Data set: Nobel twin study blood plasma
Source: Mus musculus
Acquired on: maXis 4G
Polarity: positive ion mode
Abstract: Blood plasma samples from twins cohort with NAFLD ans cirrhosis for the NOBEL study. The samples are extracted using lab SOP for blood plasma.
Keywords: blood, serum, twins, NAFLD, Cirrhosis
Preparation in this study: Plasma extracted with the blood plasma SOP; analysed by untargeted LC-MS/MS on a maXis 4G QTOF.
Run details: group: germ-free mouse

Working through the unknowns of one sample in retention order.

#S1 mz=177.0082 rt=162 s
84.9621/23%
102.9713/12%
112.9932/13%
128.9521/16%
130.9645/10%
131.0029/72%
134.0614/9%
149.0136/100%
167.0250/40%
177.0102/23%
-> Reads as iron adduct ion (FeC4H11NO3+). (p = 0.80)

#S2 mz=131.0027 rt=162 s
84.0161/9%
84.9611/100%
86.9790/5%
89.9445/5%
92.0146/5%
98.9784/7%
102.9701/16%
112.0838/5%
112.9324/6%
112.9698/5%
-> Reads as inorganic or metal-containing ion. This scan alone may not settle the call. (p = 0.78)

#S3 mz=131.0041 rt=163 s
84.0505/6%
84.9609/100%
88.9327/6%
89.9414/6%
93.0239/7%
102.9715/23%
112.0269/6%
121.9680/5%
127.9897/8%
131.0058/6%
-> Reads as inorganic or metal-containing ion. (p = 0.80)

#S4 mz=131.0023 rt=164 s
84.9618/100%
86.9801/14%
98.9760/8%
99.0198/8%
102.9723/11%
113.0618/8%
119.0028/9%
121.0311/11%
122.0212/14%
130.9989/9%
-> Reads as inorganic or metal-containing ion. This scan alone may not settle the call. (p = 0.78)

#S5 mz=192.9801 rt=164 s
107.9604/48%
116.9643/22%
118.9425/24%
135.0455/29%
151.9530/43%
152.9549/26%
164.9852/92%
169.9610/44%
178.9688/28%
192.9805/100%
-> Reads as inorganic or metal-containing ion. (p = 0.65)

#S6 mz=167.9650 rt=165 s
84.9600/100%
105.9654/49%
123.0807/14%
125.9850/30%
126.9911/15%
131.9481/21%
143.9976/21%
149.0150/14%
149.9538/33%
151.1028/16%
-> Reads as inorganic or metal-containing ion. (p = 0.65)

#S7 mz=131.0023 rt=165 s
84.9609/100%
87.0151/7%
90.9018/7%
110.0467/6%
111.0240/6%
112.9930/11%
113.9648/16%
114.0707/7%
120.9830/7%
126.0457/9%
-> Reads as inorganic or metal-containing ion. (p = 0.80)

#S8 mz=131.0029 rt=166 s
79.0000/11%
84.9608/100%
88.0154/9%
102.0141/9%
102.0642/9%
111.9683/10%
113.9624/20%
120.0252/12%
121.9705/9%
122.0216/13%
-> Reads as inorganic or metal-containing ion. This scan alone may not settle the call. (p = 0.78)
